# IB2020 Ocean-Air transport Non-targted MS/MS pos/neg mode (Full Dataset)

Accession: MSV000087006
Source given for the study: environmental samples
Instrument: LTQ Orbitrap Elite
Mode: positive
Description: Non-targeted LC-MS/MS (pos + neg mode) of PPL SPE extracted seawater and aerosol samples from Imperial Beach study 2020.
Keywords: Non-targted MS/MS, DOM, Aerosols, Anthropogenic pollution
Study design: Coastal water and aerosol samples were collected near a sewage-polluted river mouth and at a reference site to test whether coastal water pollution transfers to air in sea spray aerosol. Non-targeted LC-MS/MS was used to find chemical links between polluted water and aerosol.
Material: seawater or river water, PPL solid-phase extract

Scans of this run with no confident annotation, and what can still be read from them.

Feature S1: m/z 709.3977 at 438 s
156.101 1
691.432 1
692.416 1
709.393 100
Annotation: Ion formula C32H62NaO15+; adduct and structure open. This ion alone may not settle the call.

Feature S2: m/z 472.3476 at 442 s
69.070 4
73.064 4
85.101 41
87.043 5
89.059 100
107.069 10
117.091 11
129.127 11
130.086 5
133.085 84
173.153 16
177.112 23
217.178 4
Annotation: Tentatively CCCCCCOCCOCCOCCOCCOCCOCCOCCOCCO (C22H46O9, [M+NH4]+). (p = 0.59).
Assigned peaks: m/z 69.070 C5H9+; m/z 73.064 C4H9O+; m/z 85.101 C6H13+; m/z 87.043 C4H7O2+; m/z 89.059 C4H9O2+; m/z 107.069 C4H11O3+; m/z 117.091 C6H13O2+; m/z 129.127 C8H17O+; m/z 173.153 C10H21O2+; m/z 177.112 C8H17O4+
Ranked candidates for C22H46O9 [M+NH4]+: 0.59 CCCCCCOCCOCCOCCOCCOCCOCCOCCOCCO; 0.08 CCC(C)CCOCCOCCOCCOCCOCCOCCOCCOCCO; 0.33 not listed

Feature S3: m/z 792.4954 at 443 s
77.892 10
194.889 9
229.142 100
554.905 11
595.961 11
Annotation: Ion C36H74NO17+, likely [M+NH4]+ of C36H70O17; structure open. A better scan would help confirm this. (p = 0.82).
Assigned peaks: m/z 229.142 C12H21O4+
Ranked candidates for C36H70O17 [M+NH4]+: 0.10 COC(=O)CCCCCCCC(=O)OCCOCCOCCOCCOCCOCCOCCOCCOCCOCCOCCOCCOCCO (in silico); 0.90 not listed

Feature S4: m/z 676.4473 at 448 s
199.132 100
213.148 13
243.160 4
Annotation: Ion C31H66NO14+, likely [M+NH4]+ of C31H62O14; structure open. (p = 0.77).
Assigned peaks: m/z 199.132 C11H19O3+; m/z 213.148 C12H21O3+

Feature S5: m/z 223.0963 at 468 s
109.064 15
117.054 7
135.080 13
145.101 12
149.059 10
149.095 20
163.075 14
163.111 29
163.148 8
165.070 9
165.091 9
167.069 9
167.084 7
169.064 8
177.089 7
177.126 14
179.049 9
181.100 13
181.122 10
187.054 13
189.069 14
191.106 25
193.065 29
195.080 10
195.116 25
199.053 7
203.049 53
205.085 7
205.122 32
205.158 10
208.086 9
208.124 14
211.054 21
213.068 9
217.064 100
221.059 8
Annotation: Ion formula C12H15O4+; adduct and structure open. A better scan would help confirm this.

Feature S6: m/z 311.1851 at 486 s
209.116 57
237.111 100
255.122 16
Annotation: Ion C17H27O5+, likely [M+H]+ of C17H26O5; structure open. (p = 0.83).
Assigned peaks: m/z 209.116 C12H17O3+ (loss of C5H10O2); m/z 237.111 C13H17O4+ (loss of C4H10O); m/z 255.122 C13H19O5+ (loss of C4H8)

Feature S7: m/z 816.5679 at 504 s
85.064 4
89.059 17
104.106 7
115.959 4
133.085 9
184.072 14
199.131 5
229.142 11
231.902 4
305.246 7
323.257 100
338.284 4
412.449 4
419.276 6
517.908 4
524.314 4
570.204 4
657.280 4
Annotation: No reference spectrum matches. Formula: undetermined. Small ions: 89.059 C4H9O2+.

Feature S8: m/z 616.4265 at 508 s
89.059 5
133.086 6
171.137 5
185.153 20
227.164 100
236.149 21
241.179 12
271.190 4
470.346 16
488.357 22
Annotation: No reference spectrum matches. Tentative formulas, best first: C29H62NO12+ (95% of fragment height). Small ions: 171.137 C10H19O2+.

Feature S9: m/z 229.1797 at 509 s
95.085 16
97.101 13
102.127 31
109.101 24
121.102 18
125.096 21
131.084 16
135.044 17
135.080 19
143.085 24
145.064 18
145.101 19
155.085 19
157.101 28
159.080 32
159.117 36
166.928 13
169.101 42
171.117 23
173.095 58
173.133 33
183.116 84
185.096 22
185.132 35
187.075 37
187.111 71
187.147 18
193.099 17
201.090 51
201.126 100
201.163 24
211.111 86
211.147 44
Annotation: Ion formula C13H25O3+; adduct and structure open. A better scan would help confirm this.

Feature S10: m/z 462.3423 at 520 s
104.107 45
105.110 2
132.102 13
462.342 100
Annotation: [M+H]+ of C24H47NO7; a weak lead is LDGCC 14:0, CCCCCCCCCCCCCC(=O)OCC(O)COC(OCC[N+](C)(C)C)C(=O)[O-] or something close to it. (p = 0.63).
Assigned peaks: m/z 104.107 C5H14NO+; m/z 132.102 C6H14NO2+; m/z 462.342 precursor
Ranked candidates for C24H47NO7 [M+H]+: 0.63 LDGCC 14:0, CCCCCCCCCCCCCC(=O)OCC(O)COC(OCC[N+](C)(C)C)C(=O)[O-]; 0.37 not listed

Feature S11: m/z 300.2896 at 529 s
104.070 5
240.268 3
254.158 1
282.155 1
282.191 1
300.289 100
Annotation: Ion C18H38NO2+, likely [M+H]+ of C18H37NO2; structure open. (p = 0.78).
Assigned peaks: m/z 104.070 C4H10NO2+ (loss of C14H28); m/z 240.268 C16H34N+ (loss of C2H4O2); m/z 300.289 precursor

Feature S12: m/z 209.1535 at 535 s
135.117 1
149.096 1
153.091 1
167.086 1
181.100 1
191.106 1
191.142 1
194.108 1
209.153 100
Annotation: Ion C13H21O2+, likely [M+H]+ of C13H20O2; structure open.

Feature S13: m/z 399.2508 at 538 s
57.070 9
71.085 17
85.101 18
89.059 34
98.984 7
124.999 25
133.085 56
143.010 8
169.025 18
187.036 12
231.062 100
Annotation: [M+H]+ of C18H39O7P; a weak lead is 2-[2-(2-dodecoxyethoxy)ethoxy]ethyl dihydrogen phosphate, CCCCCCCCCCCCOCCOCCOCCOP(=O)(O)O or something close to it. (p = 0.50).
Assigned peaks: m/z 57.070 C4H9+; m/z 71.085 C5H11+; m/z 85.101 C6H13+; m/z 89.059 C4H9O2+; m/z 98.984 H4O4P+; m/z 124.999 C2H6O4P+; m/z 143.010 C2H8O5P+; m/z 169.025 C4H10O5P+; m/z 187.036 C4H12O6P+; m/z 231.062 C6H16O7P+ (loss of C12H24)
Ranked candidates for C18H39O7P [M+H]+: 0.39 2-[2-(2-dodecoxyethoxy)ethoxy]ethyl dihydrogen phosphate, CCCCCCCCCCCCOCCOCCOCCOP(=O)(O)O; 0.61 not listed

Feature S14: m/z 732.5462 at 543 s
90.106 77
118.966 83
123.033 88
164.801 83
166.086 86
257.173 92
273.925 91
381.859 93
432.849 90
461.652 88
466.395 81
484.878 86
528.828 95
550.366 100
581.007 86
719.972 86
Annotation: Ion formula C36H78NO13+; adduct and structure open. A better scan would help confirm this.

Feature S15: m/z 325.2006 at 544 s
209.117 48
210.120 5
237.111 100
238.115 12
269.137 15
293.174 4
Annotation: Ion C18H29O5+, likely [M+H]+ of C18H28O5; structure open. (p = 0.81).
Assigned peaks: m/z 209.117 C12H17O3+ (loss of C6H12O2); m/z 237.111 C13H17O4+ (loss of C5H12O); m/z 269.137 C14H21O5+ (loss of C4H8); m/z 293.174 C17H25O4+ (loss of CH4O)
